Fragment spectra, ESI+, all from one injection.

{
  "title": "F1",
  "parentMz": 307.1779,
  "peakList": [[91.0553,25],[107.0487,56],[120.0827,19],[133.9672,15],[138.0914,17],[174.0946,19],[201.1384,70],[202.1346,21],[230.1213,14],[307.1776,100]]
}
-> Fragments with one fitting formula: 91.0553 C7H7+. Often a marker: 91.0553 (benzyl or tropylium); isomers are possible. RT 5.0 min.

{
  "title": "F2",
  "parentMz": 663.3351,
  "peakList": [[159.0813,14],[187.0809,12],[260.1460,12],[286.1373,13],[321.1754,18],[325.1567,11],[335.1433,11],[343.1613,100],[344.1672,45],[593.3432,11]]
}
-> C34H48N4NaO8+; most likely C17H24N2O4 as [2M+Na]+. No structure assigned. Another ion of the same compound would help confirm this. RT 5.1 min.
Peak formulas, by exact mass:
  159.0813 C11H11O+
  187.0809 C4H12N4NaO3+

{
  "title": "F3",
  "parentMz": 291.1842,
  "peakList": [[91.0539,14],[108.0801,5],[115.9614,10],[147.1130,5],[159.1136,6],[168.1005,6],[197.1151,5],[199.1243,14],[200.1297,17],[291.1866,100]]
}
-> The ion is C20H23N2+. A better scan would help confirm this. RT 5.6 min.

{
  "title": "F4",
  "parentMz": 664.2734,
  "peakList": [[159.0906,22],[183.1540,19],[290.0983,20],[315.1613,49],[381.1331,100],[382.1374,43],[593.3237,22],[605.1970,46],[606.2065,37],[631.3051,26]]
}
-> Unknown. RT 6.2 min.

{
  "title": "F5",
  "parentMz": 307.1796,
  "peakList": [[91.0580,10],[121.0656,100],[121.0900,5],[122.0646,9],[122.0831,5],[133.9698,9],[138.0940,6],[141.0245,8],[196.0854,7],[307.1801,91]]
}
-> Tentative composition C20H23N2O+. RT 5.7 min.
Peak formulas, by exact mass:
  121.0656 C8H9O+
  307.1801 C20H23N2O+ (precursor)

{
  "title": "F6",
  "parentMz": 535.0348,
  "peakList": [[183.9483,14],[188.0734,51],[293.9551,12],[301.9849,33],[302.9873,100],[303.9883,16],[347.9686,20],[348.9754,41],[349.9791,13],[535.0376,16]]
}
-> Candidate ion formulas, none certain: C14H21N2O16P2+, score 0.10. RT 5.5 min.

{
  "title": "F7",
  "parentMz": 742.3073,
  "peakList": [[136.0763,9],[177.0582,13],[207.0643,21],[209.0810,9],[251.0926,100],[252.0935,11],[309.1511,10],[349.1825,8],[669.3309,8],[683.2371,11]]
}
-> Candidate ion formulas, none certain: C38H48NO14+, score 0.10. Mass differences fit C3H9N to 683.2371. RT 5.4 min.

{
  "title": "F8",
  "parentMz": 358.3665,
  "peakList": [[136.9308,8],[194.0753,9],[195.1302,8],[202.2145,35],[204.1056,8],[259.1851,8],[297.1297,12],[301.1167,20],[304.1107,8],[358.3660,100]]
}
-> Tentative composition C22H48NO2+. A better scan would help confirm this. RT 5.8 min.

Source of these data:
Organism or sample type: Homo sapiens
Acquired on: maXis
Study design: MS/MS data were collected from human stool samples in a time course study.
Sample metadata: material: stool; method: maXis instrument, MS/MS
Data set: Human Stool Study from Human Stool
MassIVE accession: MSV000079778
